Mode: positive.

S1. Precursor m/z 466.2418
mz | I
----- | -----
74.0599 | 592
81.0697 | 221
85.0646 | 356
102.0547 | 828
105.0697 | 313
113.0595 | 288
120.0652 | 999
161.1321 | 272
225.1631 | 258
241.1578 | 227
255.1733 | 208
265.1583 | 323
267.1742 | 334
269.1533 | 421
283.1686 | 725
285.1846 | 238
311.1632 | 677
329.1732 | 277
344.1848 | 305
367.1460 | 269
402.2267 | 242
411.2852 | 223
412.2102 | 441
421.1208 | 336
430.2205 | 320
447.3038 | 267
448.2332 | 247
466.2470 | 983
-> Candidate ion formulas, none certain: C24H36NO8+ 0.78. Assuming C24H36NO8+: assigned ions: 448.2332 C24H34NO7+, 430.2205 C24H32NO6+, 412.2102 C24H30NO5+, 402.2267 C23H32NO5+, 344.1848 C20H26NO4+, 329.1732 C20H25O4+, 285.1846 C19H25O2+, 283.1686 C19H23O2+, 269.1533 C18H21O2+, 267.1742 C19H23O+, 255.1733 C18H23O+, 241.1578 C17H21O+, 225.1631 C17H21+, 161.1321 C12H17+, 120.0652 C4H10NO3+, 113.0595 C6H9O2+, 105.0697 C8H9+, 102.0547 C4H8NO2+, 85.0646 C5H9O+, 81.0697 C6H9+, 74.0599 C3H8NO+. Precursor loses 2 H2O to 430.2205, 3 H2O to 412.2102, CH2O2 + H2O to 402.2267. RT 301 s.

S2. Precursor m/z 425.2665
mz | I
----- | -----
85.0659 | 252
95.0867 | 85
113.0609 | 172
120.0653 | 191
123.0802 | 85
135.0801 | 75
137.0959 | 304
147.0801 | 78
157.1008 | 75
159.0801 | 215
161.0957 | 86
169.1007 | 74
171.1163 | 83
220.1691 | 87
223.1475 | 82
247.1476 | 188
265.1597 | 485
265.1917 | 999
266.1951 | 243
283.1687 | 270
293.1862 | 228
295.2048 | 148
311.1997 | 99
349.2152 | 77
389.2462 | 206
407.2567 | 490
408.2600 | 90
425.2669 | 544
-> Best ion formula, uncertain: C27H37O4+. This scan alone may not settle the call. RT 301 s.

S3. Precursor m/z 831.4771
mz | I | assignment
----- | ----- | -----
84.0442 | 90 | C4H6NO+
105.0698 | 50 | C8H9+
135.0439 | 52 | C8H7O2+
152.0340 | 166 | C7H6NO3+
159.1165 | 67 | C12H15+
161.1323 | 55 | C12H17+
166.0859 | 113 | C9H12NO2+
170.0444 | 91 | C7H8NO4+
173.1322 | 138 | C13H17+
188.0551 | 417 | C7H10NO5+
192.1017 | 55 | C11H14NO2+
201.1634 | 116 | C15H21+
210.1121 | 301 | C11H16NO3+
213.1634 | 95 | C16H21+
227.1790 | 99 | C17H23+
229.1947 | 153 | C17H25+
237.1631 | 58 | C18H21+
326.2106 | 76 | C21H28NO2+
330.1698 | 56 | C19H24NO4+
336.1951 | 108 | C22H26NO2+
354.2050 | 95 | C22H28NO3+
370.2368 | 355 | C23H32NO3+
380.2211 | 248 | C24H30NO3+
394.1969 | 50 | 
398.2316 | 417 | C24H32NO4+
416.2422 | 999 | C24H34NO5+
417.2412 | 136 | C28H33O3+
438.2241 | 434 | C23H34O8+•
-> Best ion formula, uncertain: C48H67N2O10+. RT 302 s.

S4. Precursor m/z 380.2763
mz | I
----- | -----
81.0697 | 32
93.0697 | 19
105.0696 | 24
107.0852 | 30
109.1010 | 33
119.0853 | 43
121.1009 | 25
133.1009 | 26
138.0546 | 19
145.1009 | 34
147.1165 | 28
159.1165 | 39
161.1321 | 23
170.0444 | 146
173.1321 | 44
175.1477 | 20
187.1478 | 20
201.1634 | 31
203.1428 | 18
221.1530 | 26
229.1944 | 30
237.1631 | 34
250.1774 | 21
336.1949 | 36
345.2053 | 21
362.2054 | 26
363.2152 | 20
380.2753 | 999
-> Fragments with one fitting formula: 173.1321 C13H17+, 161.1321 C12H17+, 159.1165 C12H15+, 147.1165 C11H15+, 145.1009 C11H13+, 138.0546 C7H8NO2+, 133.1009 C10H13+, 119.0853 C9H11+, 109.1010 C8H13+, 107.0852 C8H11+, 105.0696 C8H9+, 93.0697 C7H9+, 81.0697 C6H9+. RT 304 s.

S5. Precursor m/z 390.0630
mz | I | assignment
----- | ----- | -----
81.0698 | 40 | 
95.0852 | 41 | 
105.0694 | 29 | 
107.0854 | 34 | 
109.1011 | 36 | 
119.0853 | 47 | C9H11+
121.1008 | 31 | 
123.0438 | 43 | C7H7O2+
133.1009 | 32 | 
145.1006 | 44 | 
149.0231 | 164 | C8H5O3+
252.0104 | 71 | 
256.0421 | 118 | C14H10NO2S+
284.0371 | 165 | C15H10NO3S+
312.0318 | 496 | C16H10NO4S+ (C2H6O3 lost)
313.0347 | 58 | 
330.0427 | 77 | C16H12NO5S+ (C2H4O2 lost)
334.0104 | 34 | 
349.0474 | 42 | 
350.0549 | 82 | 
358.0371 | 742 | C17H12NO6S+ (CH4O lost)
359.0400 | 96 | 
371.2232 | 30 | 
372.0527 | 999 | C18H14NO6S+ (H2O lost)
373.0559 | 143 | 
376.0475 | 585 | C17H14NO7S+ (CH2 lost)
377.0504 | 73 | 
390.0636 | 993 | precursor
-> Likely formula C18H15NO7S ([M+H]+, ion C18H16NO7S+). RT 304 s.

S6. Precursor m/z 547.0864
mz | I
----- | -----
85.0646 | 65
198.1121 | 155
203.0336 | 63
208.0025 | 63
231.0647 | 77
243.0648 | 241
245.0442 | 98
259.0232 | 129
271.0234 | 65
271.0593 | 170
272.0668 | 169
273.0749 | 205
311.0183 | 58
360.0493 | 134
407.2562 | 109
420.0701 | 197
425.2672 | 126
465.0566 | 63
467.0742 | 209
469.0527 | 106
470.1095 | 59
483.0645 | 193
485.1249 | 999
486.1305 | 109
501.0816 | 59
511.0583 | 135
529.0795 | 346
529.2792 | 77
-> Ion formula C28H19O12+; adduct and structure open. This scan alone may not settle the call. RT 305 s.

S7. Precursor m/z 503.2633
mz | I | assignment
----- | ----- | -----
69.0698 | 308 | C5H9+
81.0697 | 566 | C6H9+
83.0490 | 303 | C5H7O+
83.0854 | 383 | C6H11+
93.0697 | 332 | C7H9+
95.0489 | 368 | C6H7O+
95.0853 | 999 | C7H11+
105.0695 | 338 | C8H9+
107.0854 | 734 | C8H11+
109.0647 | 313 | C7H9O+
109.1008 | 382 | C8H13+
111.0438 | 597 | C6H7O2+
119.0852 | 392 | C9H11+
121.1010 | 630 | 
123.0804 | 342 | C8H11O+
123.1165 | 723 | C9H15+
133.1009 | 495 | C10H13+
145.1010 | 380 | C11H13+
161.0957 | 396 | C11H13O+
163.1114 | 408 | C11H15O+
181.0490 | 416 | C9H9O4+
227.1404 | 359 | 
233.1890 | 359 | C16H25O+
311.1988 | 311 | C21H27O2+
407.2573 | 616 | C27H35O3+ (CH4O5 lost)
425.2665 | 731 | C27H37O4+ (CH2O4 lost)
467.2354 | 518 | 
485.2887 | 355 | 
-> Best ion formula, uncertain: C28H39O8+. RT 305 s.

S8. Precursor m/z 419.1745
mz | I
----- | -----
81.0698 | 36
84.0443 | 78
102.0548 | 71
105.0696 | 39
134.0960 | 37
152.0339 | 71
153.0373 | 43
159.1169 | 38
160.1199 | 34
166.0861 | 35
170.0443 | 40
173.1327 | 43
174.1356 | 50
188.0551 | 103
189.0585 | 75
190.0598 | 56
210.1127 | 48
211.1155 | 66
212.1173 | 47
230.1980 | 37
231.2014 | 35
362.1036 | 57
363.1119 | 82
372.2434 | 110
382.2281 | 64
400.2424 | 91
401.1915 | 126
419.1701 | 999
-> Precursor loses C4H8 to 363.1119. Fragments with one fitting formula: 173.1327 C13H17+, 166.0861 C9H12NO2+, 159.1169 C12H15+, 134.0960 C9H12N+, 105.0696 C8H9+, 102.0548 C4H8NO2+, 84.0443 C4H6NO+, 81.0698 C6H9+. Often a marker: 84.0443 (glutamate or glutamine fragment); isomers are possible. RT 305 s.

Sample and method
Sample origin: Alternaria
Acquired on: Q Exactive
Study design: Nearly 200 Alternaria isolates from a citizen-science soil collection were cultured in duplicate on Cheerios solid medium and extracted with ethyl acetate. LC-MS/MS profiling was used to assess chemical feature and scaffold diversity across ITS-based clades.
Time: 3 weeks
Extract: ethyl acetate
Material: fungal culture extract
Method: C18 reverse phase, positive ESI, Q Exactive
Dataset: Chemical and Genetic Fungal Diversity
Tags: LCMS, ALTERNARIA
